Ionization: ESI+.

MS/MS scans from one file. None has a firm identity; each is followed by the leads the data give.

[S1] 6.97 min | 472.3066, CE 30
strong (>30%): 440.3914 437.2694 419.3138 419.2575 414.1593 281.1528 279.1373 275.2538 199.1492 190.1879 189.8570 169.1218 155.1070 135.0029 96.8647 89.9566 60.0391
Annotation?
Precursor loses H2O + NH3 to 437.2694. Best ion formula, uncertain: C28H42NO5+. Much of the strong signal is not assigned to this ion.

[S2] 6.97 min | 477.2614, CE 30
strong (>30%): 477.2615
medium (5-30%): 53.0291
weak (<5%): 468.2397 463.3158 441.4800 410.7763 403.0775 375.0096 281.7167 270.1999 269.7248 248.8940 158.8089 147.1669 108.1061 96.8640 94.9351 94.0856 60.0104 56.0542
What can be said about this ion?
The ion is C28H38NaO5+. Another ion of the same compound would help confirm this.

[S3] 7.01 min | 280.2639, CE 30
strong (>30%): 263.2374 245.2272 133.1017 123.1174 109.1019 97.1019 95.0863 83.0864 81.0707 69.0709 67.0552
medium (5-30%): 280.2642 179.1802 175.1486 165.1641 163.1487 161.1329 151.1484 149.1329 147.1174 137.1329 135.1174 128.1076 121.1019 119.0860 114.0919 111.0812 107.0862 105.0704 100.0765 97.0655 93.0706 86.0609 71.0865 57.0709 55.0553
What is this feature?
Precursor loses NH3 to 263.2374, H2O + NH3 to 245.2272. A weak lead: FA 18:2 amide, C18H33NO, [M+H]+. Estimated probability 0.66.

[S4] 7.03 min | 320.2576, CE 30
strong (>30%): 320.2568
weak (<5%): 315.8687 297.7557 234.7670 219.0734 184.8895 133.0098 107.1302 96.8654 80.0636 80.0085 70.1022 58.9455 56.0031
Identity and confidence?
The ion is C18H35NNaO2+. Another ion of the same compound would help confirm this.

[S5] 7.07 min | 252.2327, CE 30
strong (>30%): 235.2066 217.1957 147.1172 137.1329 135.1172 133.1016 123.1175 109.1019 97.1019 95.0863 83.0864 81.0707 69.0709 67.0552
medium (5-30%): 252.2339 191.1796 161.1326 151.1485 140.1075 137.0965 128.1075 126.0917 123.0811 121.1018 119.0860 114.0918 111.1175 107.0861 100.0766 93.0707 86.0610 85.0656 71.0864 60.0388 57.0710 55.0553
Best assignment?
Precursor loses NH3 to 235.2066, H2O + NH3 to 217.1957. A weak lead: FA 16:2 amide, C16H29NO, [M+H]+. Estimated probability 0.54.

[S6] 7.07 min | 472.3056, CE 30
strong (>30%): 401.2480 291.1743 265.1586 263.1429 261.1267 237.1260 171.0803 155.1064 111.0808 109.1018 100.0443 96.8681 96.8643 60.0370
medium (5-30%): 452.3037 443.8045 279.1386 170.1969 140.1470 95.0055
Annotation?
By mass alone: 111.0808 C7H11O+, 109.1018 C8H13+.

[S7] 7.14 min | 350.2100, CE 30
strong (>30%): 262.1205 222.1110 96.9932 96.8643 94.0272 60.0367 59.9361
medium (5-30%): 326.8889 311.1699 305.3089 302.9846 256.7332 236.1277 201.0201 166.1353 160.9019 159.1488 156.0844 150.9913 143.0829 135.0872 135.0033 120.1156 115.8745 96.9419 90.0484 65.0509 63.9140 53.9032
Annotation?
The ion is C18H33KNO3+. Another ion of the same compound would help confirm this. Much of the strong signal is not assigned to this ion.

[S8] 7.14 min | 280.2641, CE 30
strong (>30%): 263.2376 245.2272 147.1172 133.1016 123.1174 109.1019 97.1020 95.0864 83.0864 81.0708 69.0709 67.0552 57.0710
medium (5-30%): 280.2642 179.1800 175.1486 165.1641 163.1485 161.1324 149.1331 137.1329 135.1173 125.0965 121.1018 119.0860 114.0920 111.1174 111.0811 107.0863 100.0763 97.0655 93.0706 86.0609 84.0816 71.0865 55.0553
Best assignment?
Precursor loses NH3 to 263.2376, H2O + NH3 to 245.2272. A weak lead: FA 18:2 amide, C18H33NO, [M+H]+. Estimated probability 0.66.

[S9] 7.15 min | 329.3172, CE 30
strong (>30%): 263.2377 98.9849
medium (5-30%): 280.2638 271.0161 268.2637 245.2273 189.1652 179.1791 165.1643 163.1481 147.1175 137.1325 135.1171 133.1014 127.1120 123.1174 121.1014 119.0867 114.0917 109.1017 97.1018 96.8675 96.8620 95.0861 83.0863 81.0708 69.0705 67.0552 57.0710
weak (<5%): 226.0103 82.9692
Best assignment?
By mass alone: 109.1017 C8H13+, 95.0861 C7H11+, 81.0708 C6H9+.

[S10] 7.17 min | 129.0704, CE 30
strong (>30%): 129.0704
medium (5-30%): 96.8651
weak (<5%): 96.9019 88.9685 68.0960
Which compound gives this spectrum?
Best ion formula, uncertain: C10H9+.

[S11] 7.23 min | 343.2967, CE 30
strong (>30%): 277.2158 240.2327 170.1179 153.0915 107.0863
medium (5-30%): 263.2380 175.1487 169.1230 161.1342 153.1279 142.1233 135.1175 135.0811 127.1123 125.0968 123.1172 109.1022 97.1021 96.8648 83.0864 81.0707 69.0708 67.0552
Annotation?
Best ion formula, uncertain: C19H39N2O3+. Estimated probability 0.70.

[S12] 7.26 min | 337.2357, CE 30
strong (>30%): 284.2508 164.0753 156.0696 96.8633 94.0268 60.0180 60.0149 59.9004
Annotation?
Best ion formula, uncertain: C18H34NaO4+. Much of the strong signal is not assigned to this ion.

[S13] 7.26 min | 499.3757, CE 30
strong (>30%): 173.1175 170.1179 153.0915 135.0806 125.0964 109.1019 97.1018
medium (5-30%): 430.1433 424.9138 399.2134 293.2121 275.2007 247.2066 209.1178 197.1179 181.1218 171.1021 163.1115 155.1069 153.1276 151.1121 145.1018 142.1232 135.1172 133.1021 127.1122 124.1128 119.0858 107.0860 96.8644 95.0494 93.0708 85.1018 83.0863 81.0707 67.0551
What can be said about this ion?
By mass alone: 125.0964 C8H13O+, 109.1019 C8H13+, 97.1018 C7H13+. Tentative formulas, best first: C27H51N2O6+ (91% of fragment height).

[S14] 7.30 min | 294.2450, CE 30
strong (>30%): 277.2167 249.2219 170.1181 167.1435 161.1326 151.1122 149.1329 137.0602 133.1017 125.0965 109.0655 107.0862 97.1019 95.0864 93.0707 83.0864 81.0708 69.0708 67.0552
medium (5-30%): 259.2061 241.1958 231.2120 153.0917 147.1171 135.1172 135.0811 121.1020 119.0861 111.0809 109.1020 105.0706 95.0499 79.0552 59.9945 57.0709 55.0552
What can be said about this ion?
By mass alone: 151.1122 C10H15O+, 107.0862 C8H11+, 83.0864 C6H11+.

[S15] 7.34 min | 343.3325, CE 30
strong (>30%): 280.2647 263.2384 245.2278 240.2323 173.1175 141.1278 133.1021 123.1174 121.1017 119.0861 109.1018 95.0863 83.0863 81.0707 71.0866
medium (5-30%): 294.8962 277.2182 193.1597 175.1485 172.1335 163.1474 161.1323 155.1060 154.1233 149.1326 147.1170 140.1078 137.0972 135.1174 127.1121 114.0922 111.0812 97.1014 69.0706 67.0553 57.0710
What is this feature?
By mass alone: 109.1018 C8H13+, 95.0863 C7H11+, 81.0707 C6H9+. Tentative formulas, best first: C20H43N2O2+ (59% of fragment height).
